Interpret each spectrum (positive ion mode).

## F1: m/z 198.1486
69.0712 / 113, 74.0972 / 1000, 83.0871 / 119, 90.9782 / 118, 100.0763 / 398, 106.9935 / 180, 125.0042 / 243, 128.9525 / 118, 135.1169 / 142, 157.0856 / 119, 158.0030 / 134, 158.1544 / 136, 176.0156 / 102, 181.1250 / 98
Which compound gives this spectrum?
Ion formula probably C11H20NO2+. This spectrum alone may not be enough to confirm it. (p = 0.79). Energy setting: 35.
Assigned peaks: 74.0972: C4H12N+ | 100.0763: C5H10NO+ (C6H10O lost) | 135.1169: C10H15+ (CH5NO2 lost)

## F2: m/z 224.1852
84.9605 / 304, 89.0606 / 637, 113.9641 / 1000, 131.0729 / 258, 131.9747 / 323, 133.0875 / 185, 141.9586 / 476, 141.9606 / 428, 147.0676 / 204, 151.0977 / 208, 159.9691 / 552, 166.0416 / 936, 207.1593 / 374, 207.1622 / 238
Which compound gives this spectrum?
Ion formula C10H26NO4+; adduct and structure open. Much of the strong signal is not assigned to this ion. Energy setting: 35.

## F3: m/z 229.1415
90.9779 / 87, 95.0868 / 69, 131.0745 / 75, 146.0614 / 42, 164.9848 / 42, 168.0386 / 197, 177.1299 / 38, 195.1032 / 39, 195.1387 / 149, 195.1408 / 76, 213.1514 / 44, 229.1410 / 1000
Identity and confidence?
Ion formula probably C10H22NaO4+. This ion alone may not settle the call. Energy setting: 35.

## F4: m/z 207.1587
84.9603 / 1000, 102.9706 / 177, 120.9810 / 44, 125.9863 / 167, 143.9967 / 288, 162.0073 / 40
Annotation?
Ion formula probably C10H23O4+. This ion alone may not settle the call. Much of the strong signal is not assigned to this ion. Energy setting: 35.

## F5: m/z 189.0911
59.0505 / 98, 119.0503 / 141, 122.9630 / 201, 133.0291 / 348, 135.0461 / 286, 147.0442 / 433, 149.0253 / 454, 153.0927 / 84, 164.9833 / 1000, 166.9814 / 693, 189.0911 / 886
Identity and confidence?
Neutral losses: C3H6 to 147.0442, C4H8 to 133.0291. Energy setting: 35.

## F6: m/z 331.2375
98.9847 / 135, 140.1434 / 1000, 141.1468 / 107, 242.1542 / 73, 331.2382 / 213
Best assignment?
Ion formula probably C20H31N2O2+. (p = 0.69). Energy setting: 35.
Assigned peaks: 140.1434: C9H18N+ | 242.1542: C16H20NO+ (C4H11NO lost) | 331.2382: C20H31N2O2+ precursor

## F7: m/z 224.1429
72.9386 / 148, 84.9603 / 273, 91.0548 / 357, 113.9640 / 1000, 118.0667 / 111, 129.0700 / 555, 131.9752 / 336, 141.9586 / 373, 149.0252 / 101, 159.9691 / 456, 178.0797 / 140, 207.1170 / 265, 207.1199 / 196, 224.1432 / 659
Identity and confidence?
Neutral losses: NH3 to 207.1170. Small ions: 129.0700 C10H9+. Energy setting: 35.

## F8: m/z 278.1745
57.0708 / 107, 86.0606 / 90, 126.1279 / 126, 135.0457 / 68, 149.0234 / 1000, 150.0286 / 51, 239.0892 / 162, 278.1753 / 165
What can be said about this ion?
Ion formula probably C16H24NO3+. (p = 0.69). Energy setting: 35.
Assigned peaks: 57.0708: C4H9+ | 86.0606: C4H8NO+ | 126.1279: C8H16N+ | 149.0234: C8H5O3+ | 278.1753: C16H24NO3+ precursor

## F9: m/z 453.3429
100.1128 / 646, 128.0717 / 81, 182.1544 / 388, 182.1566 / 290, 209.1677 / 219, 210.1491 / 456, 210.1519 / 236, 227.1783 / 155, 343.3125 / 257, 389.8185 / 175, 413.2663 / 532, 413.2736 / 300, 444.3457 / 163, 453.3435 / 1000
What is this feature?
Ion formula probably C24H45N4O4+. Energy setting: 35.

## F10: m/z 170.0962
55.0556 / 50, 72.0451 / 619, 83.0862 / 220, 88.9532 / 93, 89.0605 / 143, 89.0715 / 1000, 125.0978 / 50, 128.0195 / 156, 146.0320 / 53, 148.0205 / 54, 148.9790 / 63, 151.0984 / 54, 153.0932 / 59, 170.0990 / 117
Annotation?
Ion formula probably C12H12N+. This spectrum alone may not be enough to confirm it. Much of the strong signal is not assigned to this ion. Energy setting: 35.

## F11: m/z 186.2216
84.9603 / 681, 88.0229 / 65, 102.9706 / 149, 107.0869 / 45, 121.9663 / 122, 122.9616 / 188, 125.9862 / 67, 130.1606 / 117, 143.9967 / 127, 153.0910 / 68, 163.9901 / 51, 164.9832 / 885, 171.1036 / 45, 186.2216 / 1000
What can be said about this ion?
Ion formula probably C12H28N+. This spectrum alone may not be enough to confirm it. Much of the strong signal is not assigned to this ion. Energy setting: 35.

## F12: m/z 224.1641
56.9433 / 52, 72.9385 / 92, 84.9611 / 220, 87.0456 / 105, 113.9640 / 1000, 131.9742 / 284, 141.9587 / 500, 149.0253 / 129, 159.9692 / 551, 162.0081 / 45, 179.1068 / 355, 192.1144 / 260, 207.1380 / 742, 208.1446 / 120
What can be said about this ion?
Ion formula C13H22NO2+; adduct and structure open. Much of the strong signal is not assigned to this ion. Energy setting: 35.

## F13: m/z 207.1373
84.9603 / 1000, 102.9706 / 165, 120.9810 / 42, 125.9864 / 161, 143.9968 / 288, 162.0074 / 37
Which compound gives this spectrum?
Ion formula probably C13H19O2+. This spectrum alone may not be enough to confirm it. Much of the strong signal is not assigned to this ion. Energy setting: 35.

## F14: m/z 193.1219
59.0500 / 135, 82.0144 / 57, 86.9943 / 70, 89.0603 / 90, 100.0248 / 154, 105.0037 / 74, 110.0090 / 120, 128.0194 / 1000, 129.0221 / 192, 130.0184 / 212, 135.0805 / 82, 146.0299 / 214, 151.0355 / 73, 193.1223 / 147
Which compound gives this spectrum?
Ion formula probably C12H17O2+. This spectrum alone may not be enough to confirm it. Much of the strong signal is not assigned to this ion. Energy setting: 35.

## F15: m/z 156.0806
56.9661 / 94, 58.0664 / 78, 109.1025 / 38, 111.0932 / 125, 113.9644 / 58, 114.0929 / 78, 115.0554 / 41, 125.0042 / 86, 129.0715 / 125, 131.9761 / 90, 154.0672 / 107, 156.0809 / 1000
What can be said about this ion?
Ion formula probably C11H10N+. Possibly formed in the source. Energy setting: 35.
